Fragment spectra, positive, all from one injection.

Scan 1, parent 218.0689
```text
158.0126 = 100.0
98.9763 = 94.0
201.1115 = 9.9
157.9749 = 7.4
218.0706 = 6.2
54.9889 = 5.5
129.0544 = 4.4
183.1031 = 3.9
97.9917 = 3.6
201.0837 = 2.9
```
Reads as calcium adduct ion (CaC7H16NO4+). tR 790 s.

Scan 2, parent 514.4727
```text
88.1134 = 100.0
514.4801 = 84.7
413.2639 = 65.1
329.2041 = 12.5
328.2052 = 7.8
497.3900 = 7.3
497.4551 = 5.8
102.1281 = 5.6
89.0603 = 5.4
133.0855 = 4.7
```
Small ions: 102.1281 C6H16N+, 89.0603 C4H9O2+. No confident formula. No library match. tR 833 s.

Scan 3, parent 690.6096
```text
369.3495 = 100.0 [C27H45+]
690.6098 = 33.6
673.4991 = 6.4
505.3127 = 3.0
161.1314 = 2.4
673.5814 = 2.3
```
Probably CE 20:4, C47H76O2, as [M+NH4]+. tR 885 s.

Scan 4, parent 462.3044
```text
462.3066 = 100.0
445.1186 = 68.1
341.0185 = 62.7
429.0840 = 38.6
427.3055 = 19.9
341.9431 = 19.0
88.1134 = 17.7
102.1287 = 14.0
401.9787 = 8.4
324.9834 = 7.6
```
Reads as siloxane background ion. tR 897 s.

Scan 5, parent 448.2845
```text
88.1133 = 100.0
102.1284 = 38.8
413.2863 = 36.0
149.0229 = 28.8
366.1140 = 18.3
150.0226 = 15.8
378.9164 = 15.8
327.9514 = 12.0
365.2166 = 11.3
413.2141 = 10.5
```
Small ions: 102.1284 C6H16N+, 88.1133 C5H14N+. No confident formula. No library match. tR 944 s.

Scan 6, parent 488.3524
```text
488.3564 = 100.0 [C26H50NO7+ (precursor)]
471.3308 = 33.5 [C26H47O7+ loss of NH3]
359.2050 = 11.6 [C18H31O7+]
88.1142 = 7.5
277.2142 = 4.8
165.0903 = 2.9 [C10H13O2+]
133.0870 = 2.8
233.1901 = 2.5 [C16H25O+]
121.0647 = 2.4 [C8H9O+]
102.1297 = 2.2
```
[M+NH4]+ of C26H46O7; a weak lead is CC(C)(C)CC(C)(C)c1ccc(OCCOCCOCCOCCOCCOCCO)cc1 or something close to it. Likely class: Benzene and substituted derivatives. tR 957 s.
Chance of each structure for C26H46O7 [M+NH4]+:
CC(C)(C)CC(C)(C)c1ccc(OCCOCCOCCOCCOCCOCCO)cc1, p=45%
something else, p=55%

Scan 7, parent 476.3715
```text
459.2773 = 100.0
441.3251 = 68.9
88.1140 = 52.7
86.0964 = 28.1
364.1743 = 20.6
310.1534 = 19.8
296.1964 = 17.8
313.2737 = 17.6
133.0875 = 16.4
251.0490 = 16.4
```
Ion formula probably C29H50NO4+. The call may need more than this one scan. tR 971 s.

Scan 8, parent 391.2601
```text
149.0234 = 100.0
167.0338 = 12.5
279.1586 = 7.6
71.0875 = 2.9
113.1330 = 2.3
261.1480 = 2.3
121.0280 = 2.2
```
Ranked ion formulas (unconfirmed): C19H39N2O4S+, score 0.23. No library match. tR 981 s.

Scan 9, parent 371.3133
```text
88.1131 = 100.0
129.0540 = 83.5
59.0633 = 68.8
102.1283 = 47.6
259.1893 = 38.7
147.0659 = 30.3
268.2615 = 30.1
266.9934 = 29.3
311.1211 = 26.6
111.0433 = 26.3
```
Small ions: 102.1283 C6H16N+, 88.1131 C5H14N+. No confident formula. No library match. tR 984 s.

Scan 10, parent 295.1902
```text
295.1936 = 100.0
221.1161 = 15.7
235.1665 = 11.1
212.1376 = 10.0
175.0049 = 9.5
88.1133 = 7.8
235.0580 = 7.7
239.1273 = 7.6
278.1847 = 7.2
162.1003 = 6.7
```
Small ions: 88.1133 C5H14N+. No confident formula. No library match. tR 1018 s.

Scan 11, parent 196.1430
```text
196.1444 = 100.0 [C10H18N3O+ (precursor)]
154.0985 = 40.8 [C7H12N3O+ loss of C3H6]
112.0515 = 33.9 [C4H6N3O+ loss of C6H12]
179.0955 = 15.7
179.1222 = 5.3
88.1137 = 4.4
154.0622 = 3.8
84.0827 = 3.8
102.1277 = 3.6 [C6H16N+ loss of C4H2N2O]
73.0295 = 3.5
```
Ion formula probably C10H18N3O+. Another ion of the same compound would help confirm this. tR 1073 s.

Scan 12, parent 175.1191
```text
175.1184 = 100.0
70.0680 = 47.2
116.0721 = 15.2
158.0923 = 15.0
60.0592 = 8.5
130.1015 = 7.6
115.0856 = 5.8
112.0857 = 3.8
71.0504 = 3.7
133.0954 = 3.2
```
Ion formula C6H15N4O2+; adduct and structure open. This scan alone may not settle the call. tR 1074 s.

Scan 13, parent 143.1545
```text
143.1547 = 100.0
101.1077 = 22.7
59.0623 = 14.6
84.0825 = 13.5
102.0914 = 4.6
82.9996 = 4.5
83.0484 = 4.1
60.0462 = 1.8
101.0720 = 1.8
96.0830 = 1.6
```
Ion formula probably C8H19N2+. The call may need more than this one scan. tR 1087 s.

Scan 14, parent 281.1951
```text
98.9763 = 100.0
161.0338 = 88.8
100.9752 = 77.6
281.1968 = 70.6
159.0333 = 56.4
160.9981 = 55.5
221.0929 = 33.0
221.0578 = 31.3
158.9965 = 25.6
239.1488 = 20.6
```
Mass differences fit C3H6 to 239.1488. No confident formula. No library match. tR 1124 s.

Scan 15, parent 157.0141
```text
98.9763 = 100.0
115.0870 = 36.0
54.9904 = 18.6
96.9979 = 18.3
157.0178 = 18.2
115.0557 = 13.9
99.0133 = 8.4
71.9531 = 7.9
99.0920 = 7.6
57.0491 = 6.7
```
No confident formula. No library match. tR 1133 s.

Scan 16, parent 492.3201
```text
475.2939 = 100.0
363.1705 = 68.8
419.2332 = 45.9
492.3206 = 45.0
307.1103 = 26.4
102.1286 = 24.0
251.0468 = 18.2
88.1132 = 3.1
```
Ranked ion formulas (unconfirmed): C28H47NO4P+, score 0.89. Assuming C28H47NO4P+: fragments: 475.2939 C28H44O4P+, 419.2332 C24H36O4P+, 363.1705 C20H28O4P+, 307.1103 C16H20O4P+, 251.0468 C12H12O4P+. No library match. tR 1186 s.

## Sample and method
Organism or sample type: Rattus norvegicus
Material: plasma
Treatment: untrained control
Sex: Male
Method: RP LC-QTOF
Strain: high capacity runner (HCR)
Time: 14 week of age
Title: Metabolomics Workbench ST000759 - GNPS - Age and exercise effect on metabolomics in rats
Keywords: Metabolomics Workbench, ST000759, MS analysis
